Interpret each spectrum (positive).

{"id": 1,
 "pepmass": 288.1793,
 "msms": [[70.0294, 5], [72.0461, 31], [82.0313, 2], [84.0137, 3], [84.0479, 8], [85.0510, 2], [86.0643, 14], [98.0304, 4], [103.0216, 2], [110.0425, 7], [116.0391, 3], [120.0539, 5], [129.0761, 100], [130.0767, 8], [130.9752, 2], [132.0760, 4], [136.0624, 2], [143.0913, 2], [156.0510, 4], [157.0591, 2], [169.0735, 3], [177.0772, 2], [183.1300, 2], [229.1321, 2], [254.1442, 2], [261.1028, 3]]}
Reads as magnesium adduct ion (MgC13H28O5+). It comes off at 147 s.

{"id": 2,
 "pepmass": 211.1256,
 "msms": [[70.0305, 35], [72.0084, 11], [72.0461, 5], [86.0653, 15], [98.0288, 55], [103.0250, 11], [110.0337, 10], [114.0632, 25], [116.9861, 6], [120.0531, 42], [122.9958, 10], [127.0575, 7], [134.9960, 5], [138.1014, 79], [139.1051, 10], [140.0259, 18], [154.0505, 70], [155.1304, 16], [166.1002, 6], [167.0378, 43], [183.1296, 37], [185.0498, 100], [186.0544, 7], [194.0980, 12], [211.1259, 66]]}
Neutral losses: NH3 to 194.0980, CO to 183.1296. No confident formula. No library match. It comes off at 151 s.

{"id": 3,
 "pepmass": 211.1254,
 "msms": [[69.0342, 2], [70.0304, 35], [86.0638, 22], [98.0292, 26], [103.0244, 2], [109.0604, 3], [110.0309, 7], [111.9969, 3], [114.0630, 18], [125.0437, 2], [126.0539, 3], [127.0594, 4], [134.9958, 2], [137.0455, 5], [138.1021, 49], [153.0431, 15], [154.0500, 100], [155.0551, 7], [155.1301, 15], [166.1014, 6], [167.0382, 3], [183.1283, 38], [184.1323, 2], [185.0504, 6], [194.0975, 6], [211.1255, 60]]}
No confident formula. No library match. It comes off at 156 s.

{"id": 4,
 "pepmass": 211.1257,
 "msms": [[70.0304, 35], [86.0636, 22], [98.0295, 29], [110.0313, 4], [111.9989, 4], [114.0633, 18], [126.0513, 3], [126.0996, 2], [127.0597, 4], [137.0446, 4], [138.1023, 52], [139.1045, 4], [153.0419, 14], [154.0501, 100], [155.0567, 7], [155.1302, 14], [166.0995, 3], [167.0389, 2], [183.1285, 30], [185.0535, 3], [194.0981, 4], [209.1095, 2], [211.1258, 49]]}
No confident formula. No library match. It comes off at 159 s.

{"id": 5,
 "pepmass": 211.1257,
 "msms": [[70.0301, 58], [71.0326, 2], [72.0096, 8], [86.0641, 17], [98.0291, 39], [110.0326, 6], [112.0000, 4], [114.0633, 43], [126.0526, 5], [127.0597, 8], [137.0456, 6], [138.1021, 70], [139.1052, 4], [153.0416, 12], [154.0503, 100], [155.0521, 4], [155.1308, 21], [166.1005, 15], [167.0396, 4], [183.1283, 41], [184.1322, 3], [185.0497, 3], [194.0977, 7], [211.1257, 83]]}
No confident formula. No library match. It comes off at 160 s.

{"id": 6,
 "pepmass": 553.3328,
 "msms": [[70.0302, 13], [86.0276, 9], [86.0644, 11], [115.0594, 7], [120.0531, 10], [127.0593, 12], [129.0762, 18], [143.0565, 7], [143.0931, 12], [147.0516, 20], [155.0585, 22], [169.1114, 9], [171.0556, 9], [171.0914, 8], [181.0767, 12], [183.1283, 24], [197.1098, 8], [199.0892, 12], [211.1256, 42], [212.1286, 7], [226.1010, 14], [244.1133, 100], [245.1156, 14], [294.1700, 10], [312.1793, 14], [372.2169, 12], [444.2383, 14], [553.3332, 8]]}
Fragments with one fitting formula: 171.0914 C11H11N2+, 143.0931 C5H11N4O+. No confident formula. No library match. It comes off at 161 s.

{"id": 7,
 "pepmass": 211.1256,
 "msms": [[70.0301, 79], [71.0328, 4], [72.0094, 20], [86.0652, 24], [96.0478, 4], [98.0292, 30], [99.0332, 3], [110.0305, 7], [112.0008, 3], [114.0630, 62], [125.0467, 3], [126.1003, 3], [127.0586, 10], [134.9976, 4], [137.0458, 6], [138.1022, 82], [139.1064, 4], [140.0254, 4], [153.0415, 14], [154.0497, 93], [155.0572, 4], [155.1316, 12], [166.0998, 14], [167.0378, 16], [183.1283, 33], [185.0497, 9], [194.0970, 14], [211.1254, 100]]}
No confident formula. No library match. It comes off at 162 s.

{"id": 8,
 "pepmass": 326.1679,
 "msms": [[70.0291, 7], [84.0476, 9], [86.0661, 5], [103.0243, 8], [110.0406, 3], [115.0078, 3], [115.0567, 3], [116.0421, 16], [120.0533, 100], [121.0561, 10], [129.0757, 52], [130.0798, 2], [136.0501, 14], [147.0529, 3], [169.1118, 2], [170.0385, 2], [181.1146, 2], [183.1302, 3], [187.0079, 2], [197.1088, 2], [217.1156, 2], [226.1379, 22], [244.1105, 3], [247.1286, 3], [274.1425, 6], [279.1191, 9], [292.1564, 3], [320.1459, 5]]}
Fragments with one fitting formula: 70.0291 C3H4NO+. No confident formula. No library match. It comes off at 166 s.

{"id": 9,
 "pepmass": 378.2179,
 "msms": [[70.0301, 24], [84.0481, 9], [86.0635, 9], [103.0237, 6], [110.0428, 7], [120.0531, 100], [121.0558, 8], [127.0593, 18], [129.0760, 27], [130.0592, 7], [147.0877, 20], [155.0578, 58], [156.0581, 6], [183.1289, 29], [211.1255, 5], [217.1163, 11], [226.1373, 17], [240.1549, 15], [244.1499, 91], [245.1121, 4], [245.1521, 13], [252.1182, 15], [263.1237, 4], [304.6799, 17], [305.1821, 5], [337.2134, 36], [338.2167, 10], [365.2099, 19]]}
No confident formula. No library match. It comes off at 167 s.

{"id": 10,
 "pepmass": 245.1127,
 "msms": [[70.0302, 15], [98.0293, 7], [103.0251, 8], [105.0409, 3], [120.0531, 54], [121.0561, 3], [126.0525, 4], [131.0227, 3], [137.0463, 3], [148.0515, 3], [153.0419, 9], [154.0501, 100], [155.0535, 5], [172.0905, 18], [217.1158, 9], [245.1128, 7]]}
Neutral losses: C3H9NO2 to 154.0501. Fragments with one fitting formula: 154.0501 C7H8NO3+. No confident formula. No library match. It comes off at 170 s.

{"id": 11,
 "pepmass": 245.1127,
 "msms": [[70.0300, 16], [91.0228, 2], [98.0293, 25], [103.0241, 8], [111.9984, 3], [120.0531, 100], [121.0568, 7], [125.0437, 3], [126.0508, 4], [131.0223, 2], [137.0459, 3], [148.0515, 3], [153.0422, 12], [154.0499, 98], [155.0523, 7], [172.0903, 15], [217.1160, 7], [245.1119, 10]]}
Neutral losses: C3H9NO2 to 154.0499. Fragments with one fitting formula: 154.0499 C7H8NO3+. No confident formula. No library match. It comes off at 175 s.

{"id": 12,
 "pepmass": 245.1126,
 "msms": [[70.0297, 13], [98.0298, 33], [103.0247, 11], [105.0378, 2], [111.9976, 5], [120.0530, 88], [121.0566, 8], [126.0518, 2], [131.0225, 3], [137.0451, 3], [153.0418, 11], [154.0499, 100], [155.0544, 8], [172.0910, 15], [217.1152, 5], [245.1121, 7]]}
Neutral losses: C3H9NO2 to 154.0499. Fragments with one fitting formula: 154.0499 C7H8NO3+. No confident formula. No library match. It comes off at 177 s.

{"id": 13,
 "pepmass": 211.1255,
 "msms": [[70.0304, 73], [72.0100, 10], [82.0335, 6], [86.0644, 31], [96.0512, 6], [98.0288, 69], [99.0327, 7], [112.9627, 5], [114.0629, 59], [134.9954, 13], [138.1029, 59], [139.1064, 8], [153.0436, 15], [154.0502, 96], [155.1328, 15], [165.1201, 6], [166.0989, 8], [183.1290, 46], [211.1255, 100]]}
No confident formula. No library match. It comes off at 210 s.

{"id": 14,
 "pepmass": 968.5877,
 "msms": [[169.1118, 2], [197.1089, 4], [199.0883, 2], [296.1844, 4], [298.1645, 9, "C15H24NO5+"], [360.1841, 3], [369.2418, 4], [376.2154, 5, "C10H30N7O8+"], [395.2589, 3], [397.2377, 23], [398.2390, 4], [468.3125, 5], [473.2718, 100], [474.2742, 28], [475.2776, 5], [478.2996, 4], [496.3095, 27, "C19H42N7O8+"], [497.3125, 8], [572.3427, 6], [573.3467, 2], [593.3656, 4], [968.5866, 19, "C49H78N9O11+ (precursor)"]]}
Ion C49H78N9O11+, likely [M+H]+ of C49H77N9O11; structure open. A better scan would help confirm this. It comes off at 216 s.
Ranked candidates for C49H77N9O11 [M+H]+: CC(C)CC(NC(=O)C(Cc1ccccc1)NC(=O)C1CCCN1C(=O)C1CCCN1C(=O)C(NC(=O)C(NC(=O)C(NC(=O)C1CCCN1C(=O)C(N)C(C)O)C(C)C)C(C)C)C(C)C)C(=O)O, p=0.28; none of these, p=0.72

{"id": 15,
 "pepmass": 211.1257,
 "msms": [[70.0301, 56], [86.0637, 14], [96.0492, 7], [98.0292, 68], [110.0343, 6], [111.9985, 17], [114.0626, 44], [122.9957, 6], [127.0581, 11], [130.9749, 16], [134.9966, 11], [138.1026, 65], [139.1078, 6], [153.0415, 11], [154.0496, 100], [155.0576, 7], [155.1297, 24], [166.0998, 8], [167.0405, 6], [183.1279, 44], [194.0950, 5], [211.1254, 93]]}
No confident formula. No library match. It comes off at 234 s.

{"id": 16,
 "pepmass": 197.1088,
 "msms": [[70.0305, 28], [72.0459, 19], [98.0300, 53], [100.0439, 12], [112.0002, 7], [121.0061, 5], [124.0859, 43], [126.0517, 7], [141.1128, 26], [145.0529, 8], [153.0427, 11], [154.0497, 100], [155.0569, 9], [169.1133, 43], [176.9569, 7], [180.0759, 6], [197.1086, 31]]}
Neutral losses: CO to 169.1133. No confident formula. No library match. It comes off at 236 s.

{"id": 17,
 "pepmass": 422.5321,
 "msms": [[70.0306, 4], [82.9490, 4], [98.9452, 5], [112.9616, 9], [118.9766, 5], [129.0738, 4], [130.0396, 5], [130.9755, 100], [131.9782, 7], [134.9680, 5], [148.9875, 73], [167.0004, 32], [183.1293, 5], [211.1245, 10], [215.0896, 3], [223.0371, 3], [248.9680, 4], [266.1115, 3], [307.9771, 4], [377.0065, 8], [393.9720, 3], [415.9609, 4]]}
Likely inorganic or metal-containing ion. It comes off at 238 s.

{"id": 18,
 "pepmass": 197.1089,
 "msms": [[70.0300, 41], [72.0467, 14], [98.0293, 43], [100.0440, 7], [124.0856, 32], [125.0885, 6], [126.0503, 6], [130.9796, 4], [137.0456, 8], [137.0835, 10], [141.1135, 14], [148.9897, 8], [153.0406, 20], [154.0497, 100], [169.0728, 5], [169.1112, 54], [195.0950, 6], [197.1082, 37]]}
No confident formula. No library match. It comes off at 240 s.

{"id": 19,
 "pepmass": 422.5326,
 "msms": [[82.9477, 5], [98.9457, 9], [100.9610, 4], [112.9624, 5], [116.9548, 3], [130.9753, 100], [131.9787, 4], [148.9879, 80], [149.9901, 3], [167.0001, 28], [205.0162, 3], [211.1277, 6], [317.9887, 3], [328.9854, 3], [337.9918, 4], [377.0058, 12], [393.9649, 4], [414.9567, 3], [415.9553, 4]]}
Likely inorganic or metal-containing ion. It comes off at 240 s.

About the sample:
Species named by the depositors: Skin microbe isolates
Acquired on: impact HD
Medium: TSB
Material: culture extract of skin isolate
Extract: SPE HLB, 100% MeOH elution
Setting: human skin isolate
Dataset: Human Skin Microbiome Isolates
Tags: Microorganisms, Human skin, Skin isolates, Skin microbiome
